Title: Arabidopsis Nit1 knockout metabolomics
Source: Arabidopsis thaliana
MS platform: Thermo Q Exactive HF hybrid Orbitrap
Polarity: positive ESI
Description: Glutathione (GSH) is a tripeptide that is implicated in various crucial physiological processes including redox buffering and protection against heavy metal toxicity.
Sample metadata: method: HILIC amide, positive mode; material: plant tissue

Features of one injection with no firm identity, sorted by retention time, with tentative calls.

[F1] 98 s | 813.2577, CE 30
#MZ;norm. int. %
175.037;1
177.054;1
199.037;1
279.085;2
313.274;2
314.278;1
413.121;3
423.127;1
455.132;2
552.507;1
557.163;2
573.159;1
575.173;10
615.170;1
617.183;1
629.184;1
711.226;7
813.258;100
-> C38H46NaO18+; most likely C38H46O18 as [M+Na]+. No structure assigned. Another ion of the same compound would help confirm this. (p = 0.87).
Fragment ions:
  175.037 C8H8NaO3+
  177.054 C10H9O3+
  199.037 C10H8NaO3+
  279.085 C12H16NaO6+
  313.274 C19H37O3+
  413.121 C20H22NaO8+
  423.127 C18H24NaO10+
  455.132 C22H24NaO9+
  557.163 C26H30NaO12+
  575.173 C26H32NaO13+
  617.183 C28H34NaO14+
  629.184 C29H34NaO14+
  711.226 C34H40NaO15+
  813.258 C38H46NaO18+ precursor

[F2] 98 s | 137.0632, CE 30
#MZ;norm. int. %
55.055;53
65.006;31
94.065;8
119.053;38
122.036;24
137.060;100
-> Formula candidates: C5H13O2S+ 0.87. Top candidate: [M+H]+ of C5H12O2S. If C5H13O2S+: assigned ions: 119.053 C5H11OS+, 65.006 CH5OS+, 55.055 C4H7+. Precursor loses H2O to 119.053.

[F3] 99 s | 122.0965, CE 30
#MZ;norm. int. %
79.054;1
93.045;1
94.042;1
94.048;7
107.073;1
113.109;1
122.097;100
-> C8H12N+; most likely C8H11N as [M+H]+. No structure assigned.

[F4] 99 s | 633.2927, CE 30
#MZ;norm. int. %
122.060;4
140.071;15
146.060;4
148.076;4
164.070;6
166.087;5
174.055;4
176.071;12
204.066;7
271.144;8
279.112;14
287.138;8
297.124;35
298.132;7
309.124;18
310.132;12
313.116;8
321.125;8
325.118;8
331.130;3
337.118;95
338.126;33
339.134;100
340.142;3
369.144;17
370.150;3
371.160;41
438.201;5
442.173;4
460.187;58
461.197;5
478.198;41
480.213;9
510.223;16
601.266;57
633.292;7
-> Tentatively C=CC1=C(C)C(Cc2[nH]c(C3c4[nH]c(CC5NC(=O)C(C)=C5CCO)c(C)c4C(=O)C3C(=O)OC)c(CCC(=O)O)c2C)NC1=O (C34H40N4O8, [M+H]+). (p = 0.67).
Fragment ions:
  140.071 C7H10NO2+
  148.076 C9H10NO+
  164.070 C9H10NO2+
  166.087 C9H12NO2+
  174.055 C10H8NO2+
  176.071 C10H10NO2+
  204.066 C11H10NO3+
  271.144 C16H19N2O2+
  279.112 C17H15N2O2+
  287.138 C16H19N2O3+
  297.124 C17H17N2O3+
  309.124 C18H17N2O3+
  310.132 C18H18N2O3+•
  321.125 C19H17N2O3+
  337.118 C19H17N2O4+
  338.126 C19H18N2O4+•
  339.134 C19H19N2O4+
  369.144 C20H21N2O5+
  371.160 C20H23N2O5+
  460.187 C26H26N3O5+
  461.197 C28H29O6+
  478.198 C26H28N3O6+
  480.213 C26H30N3O6+
  510.223 C27H32N3O7+
  601.266 C33H37N4O7+ loss of CH4O
  633.292 C34H41N4O8+ precursor
Possible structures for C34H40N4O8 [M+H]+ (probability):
  C=CC1=C(C)C(Cc2[nH]c(C3c4[nH]c(CC5NC(=O)C(C)=C5CCO)c(C)c4C(=O)C3C(=O)OC)c(CCC(=O)O)c2C)NC1=O, p=0.67
  not listed, p=0.33

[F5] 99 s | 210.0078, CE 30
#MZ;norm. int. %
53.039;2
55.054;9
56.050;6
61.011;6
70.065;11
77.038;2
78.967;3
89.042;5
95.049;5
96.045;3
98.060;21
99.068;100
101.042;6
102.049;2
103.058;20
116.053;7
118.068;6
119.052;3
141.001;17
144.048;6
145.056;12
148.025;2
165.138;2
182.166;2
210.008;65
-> Low-mass fragments fit 70.065 C4H8N+, 56.050 C3H6N+, 55.054 C4H7+.

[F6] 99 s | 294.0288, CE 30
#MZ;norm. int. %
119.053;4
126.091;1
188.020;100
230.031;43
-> Ion formula probably C10H16NO3S3+. (p = 0.57).
Fragment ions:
  188.020 C7H10NOS2+
  230.031 C9H12NO2S2+ loss of CH4OS

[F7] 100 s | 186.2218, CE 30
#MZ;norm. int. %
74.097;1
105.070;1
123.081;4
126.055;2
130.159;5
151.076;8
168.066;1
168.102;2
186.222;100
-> The ion is C12H28N+.

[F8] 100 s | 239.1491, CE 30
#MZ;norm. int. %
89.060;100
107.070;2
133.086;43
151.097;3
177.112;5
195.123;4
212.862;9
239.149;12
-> Likely pentaethylene glycol, OCCOCCOCCOCCOCCO (C10H22O6, [M+H]+). Likely class: Organooxygen compounds. (p = 0.90).
Fragment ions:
  89.060 C4H9O2+
  133.086 C6H13O3+
  177.112 C8H17O4+ loss of C2H6O2
  195.123 C8H19O5+ loss of C2H4O
  239.149 C10H23O6+ precursor
Possible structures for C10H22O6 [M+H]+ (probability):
  pentaethylene glycol, OCCOCCOCCOCCOCCO, p=0.90
  not listed, p=0.10

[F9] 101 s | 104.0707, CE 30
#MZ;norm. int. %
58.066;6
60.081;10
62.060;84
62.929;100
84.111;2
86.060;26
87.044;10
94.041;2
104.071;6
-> The ion is C4H10NO2+. (p = 1.00).
Fragment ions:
  58.066 C3H8N+ loss of CH2O2
  60.081 C3H10N+ loss of CO2
  62.060 C2H8NO+ loss of C2H2O
  86.060 C4H8NO+ loss of H2O
  87.044 C4H7O2+ loss of NH3
  104.071 C4H10NO2+ precursor

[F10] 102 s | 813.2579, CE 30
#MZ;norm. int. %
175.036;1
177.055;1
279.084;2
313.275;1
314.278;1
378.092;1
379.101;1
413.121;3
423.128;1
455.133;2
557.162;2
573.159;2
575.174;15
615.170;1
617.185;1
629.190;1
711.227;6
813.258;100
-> C38H46NaO18+; most likely C38H46O18 as [M+Na]+. No structure assigned. Another ion of the same compound would help confirm this. (p = 0.87).
Fragment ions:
  175.036 C8H8NaO3+
  177.055 C10H9O3+
  279.084 C12H16NaO6+
  379.101 C16H20NaO9+
  413.121 C20H22NaO8+
  423.128 C18H24NaO10+
  557.162 C26H30NaO12+
  573.159 C26H30NaO13+
  575.174 C26H32NaO13+
  711.227 C34H40NaO15+
  813.258 C38H46NaO18+ precursor

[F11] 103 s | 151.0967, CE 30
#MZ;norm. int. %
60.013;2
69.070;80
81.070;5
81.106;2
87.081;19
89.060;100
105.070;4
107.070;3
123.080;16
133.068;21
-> Tentatively Triethylene glycol, OCCOCCOCCO (C6H14O4, [M+H]+). Likely class: Organooxygen compounds. (p = 0.56).
Fragment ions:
  69.070 C5H9+ loss of CH6O4
  87.081 C5H11O+ loss of CH2O2 + H2O
  89.060 C4H9O2+ loss of C2H6O2
Possible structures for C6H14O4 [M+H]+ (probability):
  Triethylene glycol, OCCOCCOCCO, p=0.56
  1-[1-(1-hydroxyethoxy)ethoxy]ethanol, CC(O)OC(C)OC(C)O, p=0.04
  1-[1-(2-hydroxyethoxy)ethoxy]ethanol, CC(O)OC(C)OCCO, p=0.03
  not listed, p=0.37

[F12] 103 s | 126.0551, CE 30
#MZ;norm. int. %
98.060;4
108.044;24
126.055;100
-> C6H8NO2+; most likely C6H7NO2 as [M+H]+. No structure assigned. (p = 0.82).
Fragment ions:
  98.060 C5H8NO+ loss of CO
  108.044 C6H6NO+ loss of H2O
  126.055 C6H8NO2+ precursor

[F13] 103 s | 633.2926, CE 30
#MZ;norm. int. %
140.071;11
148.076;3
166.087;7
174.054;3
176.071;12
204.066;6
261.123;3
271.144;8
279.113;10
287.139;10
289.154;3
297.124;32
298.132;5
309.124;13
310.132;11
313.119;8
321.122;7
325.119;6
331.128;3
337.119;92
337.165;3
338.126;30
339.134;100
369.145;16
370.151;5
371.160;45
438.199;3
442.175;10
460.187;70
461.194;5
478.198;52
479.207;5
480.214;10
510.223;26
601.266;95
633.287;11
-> Tentatively C=CC1=C(C)C(Cc2[nH]c(C3c4[nH]c(CC5NC(=O)C(C)=C5CCO)c(C)c4C(=O)C3C(=O)OC)c(CCC(=O)O)c2C)NC1=O (C34H40N4O8, [M+H]+). Likely class: Tetrapyrroles and derivatives. (p = 0.67).
Fragment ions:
  140.071 C7H10NO2+
  166.087 C9H12NO2+
  176.071 C10H10NO2+
  204.066 C11H10NO3+
  271.144 C16H19N2O2+
  279.113 C17H15N2O2+
  287.139 C16H19N2O3+
  297.124 C17H17N2O3+
  309.124 C18H17N2O3+
  310.132 C18H18N2O3+•
  313.119 C17H17N2O4+
  325.119 C18H17N2O4+
  337.119 C19H17N2O4+
  338.126 C19H18N2O4+•
  339.134 C19H19N2O4+
  369.145 C20H21N2O5+
  370.151 C17H24NO8+
  371.160 C20H23N2O5+
  442.175 C26H24N3O4+
  460.187 C26H26N3O5+
  478.198 C26H28N3O6+
  479.207 C28H31O7+
  480.214 C26H30N3O6+
  510.223 C27H32N3O7+
  601.266 C33H37N4O7+ loss of CH4O
  633.287 C34H41N4O8+ precursor
Possible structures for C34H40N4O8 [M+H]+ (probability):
  C=CC1=C(C)C(Cc2[nH]c(C3c4[nH]c(CC5NC(=O)C(C)=C5CCO)c(C)c4C(=O)C3C(=O)OC)c(CCC(=O)O)c2C)NC1=O, p=0.67
  not listed, p=0.33

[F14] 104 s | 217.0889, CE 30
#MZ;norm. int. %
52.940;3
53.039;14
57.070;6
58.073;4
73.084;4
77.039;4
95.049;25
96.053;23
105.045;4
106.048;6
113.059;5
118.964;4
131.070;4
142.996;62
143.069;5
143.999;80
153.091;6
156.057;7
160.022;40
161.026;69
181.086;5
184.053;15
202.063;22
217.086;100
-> Reads as magnesium adduct ion (MgC4H16N3O4Na+). (p = 0.55)

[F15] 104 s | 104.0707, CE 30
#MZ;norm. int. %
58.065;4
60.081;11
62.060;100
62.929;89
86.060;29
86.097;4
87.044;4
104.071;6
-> Likely N-(2-Hydroxyethyl)acetamide, CC(=O)NCCO (C4H9NO2, [M+H]+). (p = 0.79).
Fragment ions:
  58.065 C3H8N+ loss of CH2O2
  60.081 C3H10N+ loss of CO2
  62.060 C2H8NO+ loss of C2H2O
  86.060 C4H8NO+ loss of H2O
  87.044 C4H7O2+ loss of NH3
  104.071 C4H10NO2+ precursor
Possible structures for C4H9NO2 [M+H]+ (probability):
  N-(2-Hydroxyethyl)acetamide, CC(=O)NCCO, p=0.79
  2-aminoethyl Acetate, CC(=O)OCCN, p=0.04
  not listed, p=0.17

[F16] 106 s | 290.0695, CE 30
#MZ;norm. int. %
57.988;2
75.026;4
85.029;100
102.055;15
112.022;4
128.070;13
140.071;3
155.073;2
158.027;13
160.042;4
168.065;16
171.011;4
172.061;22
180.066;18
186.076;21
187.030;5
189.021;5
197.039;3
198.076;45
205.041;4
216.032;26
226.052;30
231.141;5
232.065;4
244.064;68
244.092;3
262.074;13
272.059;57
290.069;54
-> C11H16NO6S+; most likely C11H15NO6S as [M+H]+. No structure assigned. Likely class: Carboxylic acids and derivatives. (p = 0.88).
Fragment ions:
  85.029 C4H5O2+
  102.055 C4H8NO2+
  112.022 C5H6NS+
  128.070 C6H10NO2+
  158.027 C6H8NO2S+
  160.042 C6H10NO2S+
  168.065 C8H10NO3+
  172.061 C7H10NO4+
  180.066 C9H10NO3+
  186.076 C8H12NO4+
  189.021 C7H9O4S+
  198.076 C9H12NO4+ loss of C2H4O2S
  216.032 C8H10NO4S+ loss of C3H6O2
  232.065 C9H14NO4S+ loss of C2H2O2
  244.064 C10H14NO4S+ loss of CH2O2
  262.074 C10H16NO5S+ loss of CO
  272.059 C11H14NO5S+ loss of H2O
  290.069 C11H16NO6S+ precursor
